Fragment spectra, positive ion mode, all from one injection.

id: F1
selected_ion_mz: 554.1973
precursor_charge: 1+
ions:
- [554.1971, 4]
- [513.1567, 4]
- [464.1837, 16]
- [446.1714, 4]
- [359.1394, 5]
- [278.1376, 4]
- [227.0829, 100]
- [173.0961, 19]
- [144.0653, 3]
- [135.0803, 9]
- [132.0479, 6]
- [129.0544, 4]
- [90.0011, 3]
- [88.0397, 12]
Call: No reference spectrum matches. No confident formula. Low-mass fragments fit 135.0803 C9H11O+, 88.0397 C3H6NO2+. RT = 5.8 min

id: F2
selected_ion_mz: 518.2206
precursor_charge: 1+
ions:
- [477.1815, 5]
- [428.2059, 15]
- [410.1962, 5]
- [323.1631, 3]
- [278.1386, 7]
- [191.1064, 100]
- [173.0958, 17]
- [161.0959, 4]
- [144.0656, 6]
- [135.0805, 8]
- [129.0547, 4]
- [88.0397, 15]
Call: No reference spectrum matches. Candidate ion formulas, none certain: C27H36NO7S+ (score 0.58, explains 95%). Under C27H36NO7S+: assigned ions: 428.2059 C24H30NO6+, 410.1962 C24H28NO5+, 278.1386 C15H20NO4+, 191.1064 C12H15O2+, 173.0958 C12H13O+, 144.0656 C6H10NO3+, 135.0805 C9H11O+, 129.0547 C6H9O3+, 88.0397 C3H6NO2+. RT = 5.8 min

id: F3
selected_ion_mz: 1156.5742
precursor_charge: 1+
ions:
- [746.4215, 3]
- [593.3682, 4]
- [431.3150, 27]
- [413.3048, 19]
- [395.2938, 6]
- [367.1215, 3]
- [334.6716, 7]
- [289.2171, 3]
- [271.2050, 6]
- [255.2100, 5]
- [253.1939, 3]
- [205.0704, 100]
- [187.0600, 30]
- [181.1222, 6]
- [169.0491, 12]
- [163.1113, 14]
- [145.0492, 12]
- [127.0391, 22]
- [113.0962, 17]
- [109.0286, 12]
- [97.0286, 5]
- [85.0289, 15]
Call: Ion formula probably C53H90NO26+. This ion alone may not settle the call. RT = 5.8 min.
Peak formulas, by exact mass: 85.0289 = C4H5O2+; 97.0286 = C5H5O2+; 109.0286 = C6H5O2+; 113.0962 = C7H13O+; 127.0391 = C6H7O3+; 145.0492 = C6H9O4+; 163.1113 = C11H15O+; 169.0491 = C8H9O4+; 181.1222 = C11H17O2+; 187.0600 = C8H11O5+; 205.0704 = C8H13O6+; 255.2100 = C19H27+; 271.2050 = C19H27O+; 395.2938 = C27H39O2+; 413.3048 = C27H41O3+; 431.3150 = C27H43O4+

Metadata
Species: Allium sativum
Instrument: Orbitrap Fusion
Setting: botanical garden, adult live plants
Material: flower
Title: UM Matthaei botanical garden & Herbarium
Tags: Plant peptides
